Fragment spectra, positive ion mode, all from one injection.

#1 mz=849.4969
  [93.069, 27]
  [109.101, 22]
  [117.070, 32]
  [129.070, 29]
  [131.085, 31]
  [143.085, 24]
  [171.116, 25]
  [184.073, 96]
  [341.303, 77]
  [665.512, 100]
Fragments with one fitting formula: 171.116 C13H15+, 143.085 C11H11+, 131.085 C10H11+, 129.070 C10H9+, 117.070 C9H9+, 109.101 C8H13+, 93.069 C7H9+. Eluted at 35.9 min.

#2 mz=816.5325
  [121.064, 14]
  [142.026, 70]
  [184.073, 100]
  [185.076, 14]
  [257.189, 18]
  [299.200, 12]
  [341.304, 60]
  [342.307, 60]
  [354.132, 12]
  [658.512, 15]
Unassigned. Eluted at 36.0 min.

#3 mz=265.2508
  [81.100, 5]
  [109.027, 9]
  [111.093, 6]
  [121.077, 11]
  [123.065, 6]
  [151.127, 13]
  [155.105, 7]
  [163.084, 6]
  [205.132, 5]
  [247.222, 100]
Composition C18H33O+; not identified further. This scan alone may not settle the call. Some main peaks are unassigned, so the spectrum may be mixed. Eluted at 35.9 min.

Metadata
Species: Mus musculus
Mass spectrometer: LTQ Orbitrap Velos
Sample: method: LC-MS/MS lipidomics, positive mode, C18 150 mm; extract: MPLEx chloroform/methanol, lipid phase; treatment: West Nile virus E218A mutant; material: brain cortex; strain: C57BL/6J; time: 1 days
Dataset: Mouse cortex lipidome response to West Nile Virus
